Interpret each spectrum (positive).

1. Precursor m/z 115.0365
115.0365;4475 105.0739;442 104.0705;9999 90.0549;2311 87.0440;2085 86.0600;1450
No annotation.

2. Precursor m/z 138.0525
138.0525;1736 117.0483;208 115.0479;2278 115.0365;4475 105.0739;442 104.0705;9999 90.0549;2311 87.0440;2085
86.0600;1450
By mass alone: 90.0549 C3H8NO2+, 87.0440 C4H7O2+, 86.0600 C4H8NO+.

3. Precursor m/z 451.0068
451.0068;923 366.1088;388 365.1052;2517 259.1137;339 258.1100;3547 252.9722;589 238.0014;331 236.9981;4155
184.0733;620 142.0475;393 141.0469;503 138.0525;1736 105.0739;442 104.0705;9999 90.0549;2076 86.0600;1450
Reads as inorganic or metal-containing ion. This scan alone may not settle the call.

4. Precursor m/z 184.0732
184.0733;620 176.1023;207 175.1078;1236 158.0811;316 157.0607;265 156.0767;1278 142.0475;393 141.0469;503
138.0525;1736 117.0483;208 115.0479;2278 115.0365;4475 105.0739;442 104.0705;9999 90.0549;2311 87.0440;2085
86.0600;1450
Ion formula C5H15NO4P+; adduct and structure open. This scan alone may not settle the call.

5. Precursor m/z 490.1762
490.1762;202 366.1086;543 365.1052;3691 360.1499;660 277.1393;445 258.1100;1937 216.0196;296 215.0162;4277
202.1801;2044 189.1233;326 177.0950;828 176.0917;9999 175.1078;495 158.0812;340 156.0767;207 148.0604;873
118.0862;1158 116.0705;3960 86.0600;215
By mass alone: 148.0604 C5H10NO4+, 118.0862 C5H12NO2+, 116.0705 C5H10NO2+.

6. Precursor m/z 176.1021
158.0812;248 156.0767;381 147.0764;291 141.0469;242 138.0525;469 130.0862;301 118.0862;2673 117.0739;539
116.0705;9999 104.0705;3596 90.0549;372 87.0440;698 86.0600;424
By mass alone: 118.0862 C5H12NO2+, 116.0705 C5H10NO2+, 104.0705 C4H10NO2+, 87.0440 C4H7O2+.

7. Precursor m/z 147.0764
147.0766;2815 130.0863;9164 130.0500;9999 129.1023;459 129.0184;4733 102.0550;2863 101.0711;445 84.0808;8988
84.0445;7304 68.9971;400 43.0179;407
[M+H]+ of C5H10N2O3, probably Glutamine, NC(=O)CCC(N)C(=O)O.

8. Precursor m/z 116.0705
116.0707;9999 [C5H10NO2+ (precursor)] 70.0652;6640 [C4H8N+ (loss of CH2O2)]
Ion formula C5H10NO2+; adduct and structure open. Possibly formed in the source.
